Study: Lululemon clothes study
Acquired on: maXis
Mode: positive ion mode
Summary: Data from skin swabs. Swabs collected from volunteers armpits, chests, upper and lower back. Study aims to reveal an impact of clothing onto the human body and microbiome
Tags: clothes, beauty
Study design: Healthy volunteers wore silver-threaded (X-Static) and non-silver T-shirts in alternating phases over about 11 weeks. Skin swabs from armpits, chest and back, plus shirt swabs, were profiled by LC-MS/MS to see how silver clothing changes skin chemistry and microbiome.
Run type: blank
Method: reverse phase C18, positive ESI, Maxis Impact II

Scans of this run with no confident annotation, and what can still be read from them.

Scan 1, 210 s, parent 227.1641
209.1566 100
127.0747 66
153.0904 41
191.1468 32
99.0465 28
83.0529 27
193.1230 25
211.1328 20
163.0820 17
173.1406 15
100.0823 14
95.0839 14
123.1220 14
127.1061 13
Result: Ion formula probably C13H23O3+.

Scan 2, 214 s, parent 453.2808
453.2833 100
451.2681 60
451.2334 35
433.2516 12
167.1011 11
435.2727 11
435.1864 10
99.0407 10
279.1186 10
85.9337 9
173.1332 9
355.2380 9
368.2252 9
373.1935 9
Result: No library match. No formula scored well. Mass differences fit H2O to 435.2727.

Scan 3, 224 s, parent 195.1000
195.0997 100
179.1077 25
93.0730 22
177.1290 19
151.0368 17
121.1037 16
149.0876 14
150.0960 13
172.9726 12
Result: Ion formula probably C9H16NaO3+. A better scan would help confirm this.

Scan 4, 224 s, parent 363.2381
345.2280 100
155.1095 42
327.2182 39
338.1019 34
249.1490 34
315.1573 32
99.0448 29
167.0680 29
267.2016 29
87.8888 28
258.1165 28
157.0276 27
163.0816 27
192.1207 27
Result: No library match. No formula scored well. Mass differences fit H2O to 345.2280, 2 H2O to 327.2182.

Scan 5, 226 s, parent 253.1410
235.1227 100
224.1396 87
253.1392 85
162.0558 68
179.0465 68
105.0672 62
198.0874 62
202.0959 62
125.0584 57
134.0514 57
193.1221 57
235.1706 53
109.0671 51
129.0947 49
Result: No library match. No formula scored well. Mass differences fit C2H4O2 to 193.1221.

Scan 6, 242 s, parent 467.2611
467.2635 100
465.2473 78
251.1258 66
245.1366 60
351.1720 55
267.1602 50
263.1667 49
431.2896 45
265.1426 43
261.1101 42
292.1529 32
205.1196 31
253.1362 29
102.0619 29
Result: Ion formula probably C20H39N2O10+. Another ion of the same compound would help confirm this.
Assigned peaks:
- 205.1196: C8H17N2O4+
- 245.1366: C12H21O5+
- 253.1362: C16H17N2O+
- 261.1101: C10H17N2O6+
- 265.1426: C10H21N2O6+
- 467.2635: C20H39N2O10+ precursor

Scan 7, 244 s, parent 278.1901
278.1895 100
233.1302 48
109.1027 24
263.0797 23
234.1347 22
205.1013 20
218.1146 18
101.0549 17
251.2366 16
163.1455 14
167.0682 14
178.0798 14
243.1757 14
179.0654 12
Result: Ion formula probably C20H24N+.

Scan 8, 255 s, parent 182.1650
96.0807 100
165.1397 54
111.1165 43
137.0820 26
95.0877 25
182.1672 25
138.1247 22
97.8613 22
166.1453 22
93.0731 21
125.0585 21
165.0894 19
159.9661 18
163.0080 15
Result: Ion formula probably C10H20N3+.
Ranked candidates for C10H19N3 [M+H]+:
- 5,7-dimethyl-1,3-diazatricyclo[3.3.1.13,7]decan-6-amine, CC12CN3CN(C1)CC(C)(C3)C2N: 11%
- something else: 89%
Assigned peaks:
- 96.0807: C6H10N+ (loss of C4H10N2)
- 111.1165: C8H15+ (loss of C2H5N3)
- 165.1397: C10H17N2+ (loss of NH3)
- 182.1672: C10H20N3+ precursor

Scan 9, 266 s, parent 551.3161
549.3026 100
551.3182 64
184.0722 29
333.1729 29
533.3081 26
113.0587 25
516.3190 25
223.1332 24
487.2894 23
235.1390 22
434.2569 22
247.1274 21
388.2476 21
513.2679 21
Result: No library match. No formula scored well. Mass differences fit H2O to 533.3081.

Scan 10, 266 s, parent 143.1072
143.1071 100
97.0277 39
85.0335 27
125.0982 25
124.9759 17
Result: The ion is C8H15O2+. A better scan would help confirm this.

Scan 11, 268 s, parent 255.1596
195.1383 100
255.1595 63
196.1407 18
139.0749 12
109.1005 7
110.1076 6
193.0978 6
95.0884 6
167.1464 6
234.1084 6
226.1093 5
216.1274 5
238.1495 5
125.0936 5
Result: Ion formula probably C14H23O4+.
Assigned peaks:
- 109.1005: C8H13+ (loss of C6H10O4)
- 139.0749: C8H11O2+ (loss of C6H12O2)
- 195.1383: C12H19O2+ (loss of C2H4O2)
- 255.1595: C14H23O4+ precursor

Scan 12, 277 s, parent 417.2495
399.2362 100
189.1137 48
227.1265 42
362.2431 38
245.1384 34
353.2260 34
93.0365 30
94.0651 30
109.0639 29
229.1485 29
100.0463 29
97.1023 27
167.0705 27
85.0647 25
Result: Ion formula probably C21H37O8+. A better scan would help confirm this. Much of the strong signal is not assigned to this ion.

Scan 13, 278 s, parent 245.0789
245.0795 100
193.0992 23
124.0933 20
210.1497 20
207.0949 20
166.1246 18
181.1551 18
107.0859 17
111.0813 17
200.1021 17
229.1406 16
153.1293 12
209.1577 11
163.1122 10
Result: Ion formula probably C12H14NaO4+. Another ion of the same compound would help confirm this. Much of the strong signal is not assigned to this ion.

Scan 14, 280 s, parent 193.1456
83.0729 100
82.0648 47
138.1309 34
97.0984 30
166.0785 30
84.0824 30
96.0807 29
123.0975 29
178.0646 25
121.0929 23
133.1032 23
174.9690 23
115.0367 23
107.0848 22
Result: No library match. No formula scored well. Small ions: 84.0824 C5H10N+.

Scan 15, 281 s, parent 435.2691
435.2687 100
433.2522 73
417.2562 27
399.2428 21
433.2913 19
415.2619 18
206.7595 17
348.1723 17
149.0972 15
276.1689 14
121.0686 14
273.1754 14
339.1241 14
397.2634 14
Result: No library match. No formula scored well. Mass differences fit H2O to 417.2562, HF to 415.2619.

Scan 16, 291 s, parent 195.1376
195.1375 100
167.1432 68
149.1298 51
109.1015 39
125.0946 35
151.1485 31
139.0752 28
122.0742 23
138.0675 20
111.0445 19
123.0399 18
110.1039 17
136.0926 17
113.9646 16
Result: The ion is C12H19O2+.

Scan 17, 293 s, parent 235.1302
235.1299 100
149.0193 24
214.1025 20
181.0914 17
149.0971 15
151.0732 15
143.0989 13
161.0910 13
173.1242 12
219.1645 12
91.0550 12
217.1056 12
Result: The ion is C12H20NaO3+. Another ion of the same compound would help confirm this.

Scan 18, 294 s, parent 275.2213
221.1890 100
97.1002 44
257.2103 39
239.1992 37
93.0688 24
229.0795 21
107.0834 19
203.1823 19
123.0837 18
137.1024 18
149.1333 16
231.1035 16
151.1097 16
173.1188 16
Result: Ion formula probably C15H31O4+.

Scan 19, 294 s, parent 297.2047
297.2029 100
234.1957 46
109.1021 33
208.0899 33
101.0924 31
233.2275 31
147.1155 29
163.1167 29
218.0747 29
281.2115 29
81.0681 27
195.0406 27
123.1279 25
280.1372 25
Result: Ion formula probably C15H30NaO4+. Another ion of the same compound would help confirm this. Much of the strong signal is not assigned to this ion.

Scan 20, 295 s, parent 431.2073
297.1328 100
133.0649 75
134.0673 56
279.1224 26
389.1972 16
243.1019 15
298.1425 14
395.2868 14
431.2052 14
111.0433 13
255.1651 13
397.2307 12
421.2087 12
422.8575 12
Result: C24H31O7+; most likely C24H30O7 as [M+H]+. No structure assigned. A better scan would help confirm this.
Assigned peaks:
- 111.0433: C6H7O2+
- 133.0649: C9H9O+
- 243.1019: C15H15O3+ (loss of C9H16O4)
- 279.1224: C15H19O5+ (loss of C9H12O2)
- 297.1328: C15H21O6+ (loss of C9H10O)
- 389.1972: C22H29O6+ (loss of C2H2O)
- 431.2052: C24H31O7+ precursor

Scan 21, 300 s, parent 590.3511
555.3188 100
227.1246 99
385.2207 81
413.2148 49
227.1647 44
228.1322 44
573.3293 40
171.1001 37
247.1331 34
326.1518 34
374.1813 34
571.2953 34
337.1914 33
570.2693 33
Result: Ion formula probably C29H52NO11+. A better scan would help confirm this.
Assigned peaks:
- 171.1001: C9H15O3+
- 227.1647: C13H23O3+
- 247.1331: C15H19O3+
- 374.1813: C17H28NO8+
- 385.2207: C20H33O7+
- 413.2148: C21H33O8+ (loss of C8H19NO3)
- 555.3188: C29H47O10+ (loss of H2O + NH3)
- 573.3293: C29H49O11+ (loss of NH3)

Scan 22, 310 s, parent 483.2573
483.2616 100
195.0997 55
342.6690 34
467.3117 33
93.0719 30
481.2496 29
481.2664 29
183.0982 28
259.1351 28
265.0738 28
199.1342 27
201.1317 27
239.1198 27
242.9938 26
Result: Ion formula probably C23H40NaO9+. Another ion of the same compound would help confirm this.

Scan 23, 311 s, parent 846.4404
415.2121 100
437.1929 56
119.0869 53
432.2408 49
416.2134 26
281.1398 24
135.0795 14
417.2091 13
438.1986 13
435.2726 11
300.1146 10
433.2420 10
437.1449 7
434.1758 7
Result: Ion formula probably C48H64NO12+. Another ion of the same compound would help confirm this.
Assigned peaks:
- 119.0869: C9H11+
- 135.0795: C9H11O+
- 281.1398: C15H21O5+
- 415.2121: C24H31O6+
- 434.1758: C29H24NO3+
- 437.1449: C21H25O10+

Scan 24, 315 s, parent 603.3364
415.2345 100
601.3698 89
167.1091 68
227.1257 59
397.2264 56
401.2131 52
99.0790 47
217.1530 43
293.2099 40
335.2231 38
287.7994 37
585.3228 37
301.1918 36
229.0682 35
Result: Ion formula probably C30H51O12+.
Assigned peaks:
- 99.0790: C6H11O+
- 227.1257: C12H19O4+
- 229.0682: C10H13O6+
- 293.2099: C18H29O3+
- 301.1918: C23H25+
- 335.2231: C20H31O4+
- 397.2264: C21H33O7+
- 401.2131: C20H33O8+
- 415.2345: C21H35O8+ (loss of C9H16O4)
- 585.3228: C30H49O11+ (loss of H2O)

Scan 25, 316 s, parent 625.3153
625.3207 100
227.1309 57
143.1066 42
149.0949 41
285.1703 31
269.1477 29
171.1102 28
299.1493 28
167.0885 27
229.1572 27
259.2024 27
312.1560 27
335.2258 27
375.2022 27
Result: Ion formula probably C30H50NaO12+. Another ion of the same compound would help confirm this.
Assigned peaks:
- 143.1066: C8H15O2+
- 259.2024: C16H28NaO+
- 335.2258: C20H31O4+
- 625.3207: C30H50NaO12+ precursor

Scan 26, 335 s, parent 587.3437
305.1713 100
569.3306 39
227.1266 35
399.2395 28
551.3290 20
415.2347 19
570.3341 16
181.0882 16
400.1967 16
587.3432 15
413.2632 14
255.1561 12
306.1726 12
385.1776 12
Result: Ion formula probably C30H51O11+.
Assigned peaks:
- 181.0882: C10H13O3+
- 227.1266: C12H19O4+
- 305.1713: C18H25O4+
- 399.2395: C21H35O7+ (loss of C9H16O4)
- 415.2347: C21H35O8+ (loss of C9H16O3)
- 569.3306: C30H49O10+ (loss of H2O)
- 587.3432: C30H51O11+ precursor

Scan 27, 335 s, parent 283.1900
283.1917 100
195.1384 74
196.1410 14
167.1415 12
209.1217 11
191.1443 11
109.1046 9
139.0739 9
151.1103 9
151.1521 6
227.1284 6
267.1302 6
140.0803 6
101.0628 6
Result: Ion formula probably C16H27O4+. A better scan would help confirm this.
Assigned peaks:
- 139.0739: C8H11O2+ (loss of C8H16O2)
- 151.1103: C10H15O+ (loss of C6H12O3)
- 167.1415: C11H19O+ (loss of C5H8O3)
- 191.1443: C13H19O+ (loss of C3H8O3)
- 195.1384: C12H19O2+ (loss of C4H8O2)
- 227.1284: C12H19O4+ (loss of C4H8)
- 283.1917: C16H27O4+ precursor

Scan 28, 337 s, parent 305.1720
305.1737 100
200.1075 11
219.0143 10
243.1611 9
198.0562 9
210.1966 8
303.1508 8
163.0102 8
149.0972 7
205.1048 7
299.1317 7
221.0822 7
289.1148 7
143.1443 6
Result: The ion is C16H26NaO4+. Another ion of the same compound would help confirm this.

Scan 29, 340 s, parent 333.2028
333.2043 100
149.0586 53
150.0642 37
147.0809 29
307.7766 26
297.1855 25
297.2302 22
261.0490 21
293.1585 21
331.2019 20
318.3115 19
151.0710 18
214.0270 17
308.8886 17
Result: Ion formula probably C18H30NaO4+. Another ion of the same compound would help confirm this. Much of the strong signal is not assigned to this ion.
